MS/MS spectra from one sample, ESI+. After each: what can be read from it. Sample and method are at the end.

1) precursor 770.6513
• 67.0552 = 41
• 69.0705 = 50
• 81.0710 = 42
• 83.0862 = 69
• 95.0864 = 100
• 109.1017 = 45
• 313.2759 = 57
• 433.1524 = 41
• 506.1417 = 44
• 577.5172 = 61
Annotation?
Ion formula probably C45H88NO8+. This ion alone may not settle the call. Confidence 0.57. RT 39.1 min. Energy setting: 30.
Peaks: m/z 109.1017 C8H13+; m/z 95.0864 C7H11+; m/z 83.0862 C6H11+; m/z 81.0710 C6H9+; m/z 69.0705 C5H9+; m/z 67.0552 C5H7+

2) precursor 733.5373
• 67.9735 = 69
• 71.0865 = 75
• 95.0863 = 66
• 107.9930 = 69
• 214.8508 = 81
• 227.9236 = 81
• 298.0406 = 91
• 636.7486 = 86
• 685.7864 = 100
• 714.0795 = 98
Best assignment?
Composition C42H78KO7+; not identified further. This ion alone may not settle the call. Some main peaks are unassigned, so the spectrum may be mixed. RT 38.2 min. Energy setting: 30.

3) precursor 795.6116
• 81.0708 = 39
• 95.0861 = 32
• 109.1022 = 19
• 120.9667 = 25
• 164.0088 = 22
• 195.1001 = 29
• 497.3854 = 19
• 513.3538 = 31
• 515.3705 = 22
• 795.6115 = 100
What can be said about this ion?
Ion formula probably C48H84NaO7+. RT 39.0 min. Energy setting: 30.
Peaks: m/z 795.6115 precursor; m/z 497.3854 C29H53O6+; m/z 195.1001 C9H16NaO3+; m/z 164.0088 C6H5NaO4+•; m/z 109.1022 C8H13+; m/z 95.0861 C7H11+; m/z 81.0708 C6H9+

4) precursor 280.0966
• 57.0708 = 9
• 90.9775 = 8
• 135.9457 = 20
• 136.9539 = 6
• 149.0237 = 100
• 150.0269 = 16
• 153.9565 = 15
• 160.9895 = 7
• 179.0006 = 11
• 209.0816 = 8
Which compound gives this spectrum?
Tentative formulas, best first: C17H14NO3+ 0.23. RT 38.4 min. Energy setting: 30.

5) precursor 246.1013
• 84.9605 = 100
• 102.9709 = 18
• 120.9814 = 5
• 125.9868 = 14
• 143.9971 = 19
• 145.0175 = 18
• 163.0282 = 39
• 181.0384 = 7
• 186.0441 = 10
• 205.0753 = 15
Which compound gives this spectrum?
Reads as calcium adduct ion (CaC9H20NO4+). Confidence 0.85. RT 38.3 min. Energy setting: 30.

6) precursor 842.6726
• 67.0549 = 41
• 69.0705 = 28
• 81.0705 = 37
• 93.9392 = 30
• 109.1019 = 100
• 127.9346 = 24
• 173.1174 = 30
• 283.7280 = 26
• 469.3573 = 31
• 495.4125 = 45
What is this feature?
Unassigned. RT 38.5 min. Energy setting: 30.

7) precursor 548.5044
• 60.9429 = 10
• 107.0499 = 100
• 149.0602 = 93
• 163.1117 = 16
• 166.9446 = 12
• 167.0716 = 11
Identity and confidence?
[M+NH4]+ of C35H62O3; probably Irganox 1076, CCCCCCCCCCCCCCCCCCOC(=O)CCc1cc(C(C)(C)C)c(O)c(C(C)(C)C)c1 or a near isomer. Confidence 0.81. RT 38.8 min. Energy setting: 30.
Ranked candidates for C35H62O3 [M+NH4]+: 0.81 Irganox 1076, CCCCCCCCCCCCCCCCCCOC(=O)CCc1cc(C(C)(C)C)c(O)c(C(C)(C)C)c1; 0.19 other
Peaks: m/z 167.0716 C9H11O3+; m/z 163.1117 C11H15O+; m/z 149.0602 C9H9O2+; m/z 107.0499 C7H7O+

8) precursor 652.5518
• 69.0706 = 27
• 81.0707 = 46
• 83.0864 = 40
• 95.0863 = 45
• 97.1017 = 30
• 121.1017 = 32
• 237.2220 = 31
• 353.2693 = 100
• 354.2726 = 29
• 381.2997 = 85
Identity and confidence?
No annotation. RT 38.5 min. Energy setting: 30.

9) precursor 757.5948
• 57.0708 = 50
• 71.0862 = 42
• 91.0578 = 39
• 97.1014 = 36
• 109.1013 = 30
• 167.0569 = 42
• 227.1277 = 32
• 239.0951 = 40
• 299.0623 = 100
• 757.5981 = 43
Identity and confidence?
Unknown. The spectrum may be mixed. RT 38.7 min. Energy setting: 30.

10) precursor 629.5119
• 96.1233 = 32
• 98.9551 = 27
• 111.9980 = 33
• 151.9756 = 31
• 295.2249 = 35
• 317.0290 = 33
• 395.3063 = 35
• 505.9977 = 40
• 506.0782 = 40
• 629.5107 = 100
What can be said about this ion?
Composition C38H70NaO5+; not identified further. This ion alone may not settle the call. Some main peaks are unassigned, so the spectrum may be mixed. RT 37.9 min. Energy setting: 30.

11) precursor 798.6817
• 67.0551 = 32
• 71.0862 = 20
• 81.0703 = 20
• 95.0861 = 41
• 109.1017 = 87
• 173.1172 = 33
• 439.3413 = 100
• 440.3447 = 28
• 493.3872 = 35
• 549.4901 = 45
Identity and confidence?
Composition C47H92NO8+; not identified further. Confidence 0.95. RT 38.3 min. Energy setting: 30.
Peaks: m/z 549.4901 C35H65O4+; m/z 173.1172 C9H17O3+; m/z 109.1017 C8H13+; m/z 95.0861 C7H11+; m/z 81.0703 C6H9+; m/z 71.0862 C5H11+; m/z 67.0551 C5H7+

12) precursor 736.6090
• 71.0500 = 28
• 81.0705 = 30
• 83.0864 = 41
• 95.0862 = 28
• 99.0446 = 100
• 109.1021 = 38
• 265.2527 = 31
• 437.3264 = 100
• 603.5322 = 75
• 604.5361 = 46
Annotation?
No confident match or formula. RT 38.8 min. Energy setting: 30.

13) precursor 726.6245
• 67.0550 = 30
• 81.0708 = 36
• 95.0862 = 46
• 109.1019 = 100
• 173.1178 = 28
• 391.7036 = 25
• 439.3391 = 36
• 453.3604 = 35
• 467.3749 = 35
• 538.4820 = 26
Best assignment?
Ion formula probably C43H84NO7+. Confidence 0.54. RT 38.6 min. Energy setting: 30.
Peaks: m/z 467.3749 C28H51O5+; m/z 173.1178 C9H17O3+; m/z 109.1019 C8H13+; m/z 95.0862 C7H11+; m/z 81.0708 C6H9+; m/z 67.0550 C5H7+

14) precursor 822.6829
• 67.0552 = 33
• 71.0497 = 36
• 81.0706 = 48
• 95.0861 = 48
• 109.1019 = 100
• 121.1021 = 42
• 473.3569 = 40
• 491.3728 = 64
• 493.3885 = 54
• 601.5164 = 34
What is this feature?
Unknown. RT 38.7 min. Energy setting: 30.

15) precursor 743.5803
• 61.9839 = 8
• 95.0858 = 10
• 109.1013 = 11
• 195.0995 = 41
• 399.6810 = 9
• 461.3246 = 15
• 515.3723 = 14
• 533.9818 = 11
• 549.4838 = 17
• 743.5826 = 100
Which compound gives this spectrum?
Ion formula probably C44H80NaO7+. RT 38.2 min. Energy setting: 30.
Peaks: m/z 743.5826 precursor; m/z 515.3723 C30H52NaO5+; m/z 461.3246 C26H46NaO5+; m/z 195.0995 C9H16NaO3+; m/z 109.1013 C8H13+; m/z 95.0858 C7H11+

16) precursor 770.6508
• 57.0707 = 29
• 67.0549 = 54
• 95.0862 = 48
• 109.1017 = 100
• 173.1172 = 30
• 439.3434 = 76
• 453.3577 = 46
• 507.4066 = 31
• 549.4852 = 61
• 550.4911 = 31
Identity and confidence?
Ion formula probably C45H88NO8+. Confidence 0.56. RT 38.2 min. Energy setting: 30.
Peaks: m/z 453.3577 C27H49O5+; m/z 439.3434 C26H47O5+; m/z 173.1172 C9H17O3+; m/z 109.1017 C8H13+; m/z 95.0862 C7H11+; m/z 67.0549 C5H7+; m/z 57.0707 C4H9+

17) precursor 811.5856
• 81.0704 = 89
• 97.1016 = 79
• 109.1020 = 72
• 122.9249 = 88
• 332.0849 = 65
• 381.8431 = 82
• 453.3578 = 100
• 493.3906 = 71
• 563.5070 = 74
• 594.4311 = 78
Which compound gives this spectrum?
Ion formula probably C48H84KO7+. RT 39.0 min. Energy setting: 30.
Peaks: m/z 493.3906 C30H53O5+; m/z 453.3578 C27H49O5+; m/z 109.1020 C8H13+; m/z 97.1016 C7H13+; m/z 81.0704 C6H9+

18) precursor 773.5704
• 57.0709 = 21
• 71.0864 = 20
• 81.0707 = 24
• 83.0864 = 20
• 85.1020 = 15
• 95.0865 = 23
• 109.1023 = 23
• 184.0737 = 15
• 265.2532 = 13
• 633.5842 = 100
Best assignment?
Ion formula probably C45H82KO7+. RT 39.0 min. Energy setting: 30.
Peaks: m/z 633.5842 C41H77O4+; m/z 265.2532 C18H33O+; m/z 184.0737 C9H12O4+•; m/z 109.1023 C8H13+; m/z 95.0865 C7H11+; m/z 85.1020 C6H13+; m/z 83.0864 C6H11+; m/z 81.0707 C6H9+; m/z 71.0864 C5H11+; m/z 57.0709 C4H9+

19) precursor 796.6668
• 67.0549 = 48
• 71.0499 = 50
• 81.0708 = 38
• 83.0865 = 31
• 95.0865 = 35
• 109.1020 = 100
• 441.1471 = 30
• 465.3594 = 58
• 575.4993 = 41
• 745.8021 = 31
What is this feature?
No annotation. RT 38.4 min. Energy setting: 30.

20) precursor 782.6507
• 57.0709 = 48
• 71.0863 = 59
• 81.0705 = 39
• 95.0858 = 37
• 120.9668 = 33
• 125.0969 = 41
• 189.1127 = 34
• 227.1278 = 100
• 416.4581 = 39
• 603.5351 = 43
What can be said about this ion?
Ion formula probably C46H88NO8+. RT 38.9 min. Energy setting: 30.
Peaks: m/z 603.5351 C39H71O4+; m/z 227.1278 C12H19O4+; m/z 189.1127 C9H17O4+; m/z 125.0969 C8H13O+; m/z 95.0858 C7H11+; m/z 81.0705 C6H9+; m/z 71.0863 C5H11+; m/z 57.0709 C4H9+

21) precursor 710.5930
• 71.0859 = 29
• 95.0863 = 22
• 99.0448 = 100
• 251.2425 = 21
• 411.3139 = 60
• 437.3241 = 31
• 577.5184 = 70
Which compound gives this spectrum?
Likely formula C42H76O7 ([M+NH4]+, ion C42H80NO7+). RT 38.6 min. Energy setting: 30.

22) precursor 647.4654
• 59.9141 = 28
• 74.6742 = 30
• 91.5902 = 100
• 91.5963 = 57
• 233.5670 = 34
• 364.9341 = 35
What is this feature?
Composition C37H68KO6+; not identified further. This ion alone may not settle the call. Some main peaks are unassigned, so the spectrum may be mixed. RT 38.2 min. Energy setting: 30.

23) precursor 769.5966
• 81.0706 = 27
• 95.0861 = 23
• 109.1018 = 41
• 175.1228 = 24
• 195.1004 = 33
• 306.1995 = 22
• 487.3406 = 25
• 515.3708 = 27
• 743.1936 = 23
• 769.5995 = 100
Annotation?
Ion formula probably C46H82NaO7+. RT 38.7 min. Energy setting: 30.
Peaks: m/z 769.5995 precursor; m/z 515.3708 C30H52NaO5+; m/z 487.3406 C28H48NaO5+; m/z 306.1995 C22H26O+•; m/z 195.1004 C9H16NaO3+; m/z 109.1018 C8H13+; m/z 95.0861 C7H11+; m/z 81.0706 C6H9+

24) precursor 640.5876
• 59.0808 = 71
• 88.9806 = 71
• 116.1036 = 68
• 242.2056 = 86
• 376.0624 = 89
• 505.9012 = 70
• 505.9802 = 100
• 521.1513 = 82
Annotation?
Ion formula probably C39H78NO5+. Some main peaks are unassigned, so the spectrum may be mixed. RT 38.7 min. Energy setting: 30.

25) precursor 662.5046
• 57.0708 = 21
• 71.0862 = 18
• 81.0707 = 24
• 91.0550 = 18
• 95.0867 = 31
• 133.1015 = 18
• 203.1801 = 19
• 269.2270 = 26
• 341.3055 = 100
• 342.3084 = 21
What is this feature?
Unknown. The spectrum may be mixed. RT 39.0 min. Energy setting: 30.

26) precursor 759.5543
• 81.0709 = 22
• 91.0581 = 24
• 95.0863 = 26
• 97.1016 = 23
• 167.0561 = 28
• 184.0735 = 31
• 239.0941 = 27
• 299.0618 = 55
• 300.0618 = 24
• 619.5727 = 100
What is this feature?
Not annotated. The spectrum may be mixed. RT 37.9 min. Energy setting: 30.

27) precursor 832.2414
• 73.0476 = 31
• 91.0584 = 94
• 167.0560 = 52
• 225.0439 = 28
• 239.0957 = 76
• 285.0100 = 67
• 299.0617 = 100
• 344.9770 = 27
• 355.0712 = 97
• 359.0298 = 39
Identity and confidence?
Reads as siloxane background ion. Confidence 0.95. RT 39.0 min. Energy setting: 30.

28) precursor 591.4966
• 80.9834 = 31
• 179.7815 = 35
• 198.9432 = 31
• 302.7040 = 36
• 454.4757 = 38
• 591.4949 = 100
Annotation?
Ion formula probably C35H68NaO5+. This ion alone may not settle the call. RT 38.6 min. Energy setting: 30.

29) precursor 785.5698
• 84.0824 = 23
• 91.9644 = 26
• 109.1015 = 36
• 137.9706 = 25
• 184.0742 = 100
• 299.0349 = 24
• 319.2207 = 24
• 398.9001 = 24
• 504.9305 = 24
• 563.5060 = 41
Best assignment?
Unknown. RT 38.5 min. Energy setting: 30.

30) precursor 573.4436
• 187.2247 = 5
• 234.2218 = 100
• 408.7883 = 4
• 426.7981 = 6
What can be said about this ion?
Composition C38H62KO+; not identified further. This ion alone may not settle the call. Some main peaks are unassigned, so the spectrum may be mixed. RT 38.1 min. Energy setting: 30.

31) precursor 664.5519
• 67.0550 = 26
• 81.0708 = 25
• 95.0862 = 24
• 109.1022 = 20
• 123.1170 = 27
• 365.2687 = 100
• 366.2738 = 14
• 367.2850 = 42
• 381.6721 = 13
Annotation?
Tentative formulas, best first: C40H74NO6+ 0.57. Assuming C40H74NO6+: peaks explained: 367.2850 C22H39O4+, 365.2687 C22H37O4+, 123.1170 C9H15+, 109.1022 C8H13+, 95.0862 C7H11+, 81.0708 C6H9+, 67.0550 C5H7+. RT 38.5 min. Energy setting: 30.

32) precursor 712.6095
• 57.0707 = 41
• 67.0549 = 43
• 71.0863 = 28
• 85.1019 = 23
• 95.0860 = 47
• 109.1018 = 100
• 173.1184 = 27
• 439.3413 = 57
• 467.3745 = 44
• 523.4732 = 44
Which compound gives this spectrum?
Ion formula probably C42H82NO7+. RT 38.1 min. Energy setting: 30.
Peaks: m/z 523.4732 C33H63O4+; m/z 467.3745 C28H51O5+; m/z 173.1184 C9H17O3+; m/z 109.1018 C8H13+; m/z 95.0860 C7H11+; m/z 85.1019 C6H13+; m/z 71.0863 C5H11+; m/z 67.0549 C5H7+; m/z 57.0707 C4H9+

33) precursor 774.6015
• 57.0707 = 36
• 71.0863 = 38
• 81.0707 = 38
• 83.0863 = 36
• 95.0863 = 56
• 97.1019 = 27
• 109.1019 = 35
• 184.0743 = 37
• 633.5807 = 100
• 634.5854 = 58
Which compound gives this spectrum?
Composition C43H85NO8P+; not identified further. Confidence 0.90. RT 39.0 min. Energy setting: 30.
Peaks: m/z 184.0743 C5H15NO4P+; m/z 109.1019 C8H13+; m/z 97.1019 C7H13+; m/z 95.0863 C7H11+; m/z 83.0863 C6H11+; m/z 81.0707 C6H9+; m/z 71.0863 C5H11+; m/z 57.0707 C4H9+

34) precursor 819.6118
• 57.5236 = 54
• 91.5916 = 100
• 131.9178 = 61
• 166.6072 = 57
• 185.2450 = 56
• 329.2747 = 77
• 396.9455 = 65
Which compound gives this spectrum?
Composition C47H88KO8+; not identified further. This ion alone may not settle the call. Some main peaks are unassigned, so the spectrum may be mixed. RT 38.3 min. Energy setting: 30.

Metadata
Source given for the study: Reticulitermes speratus
Instrument: Q Exactive
Sample metadata: organism: Reticulitermes speratus; tissue: Secondary queen midgut content; isolate: SQMC_MT552; sex: female
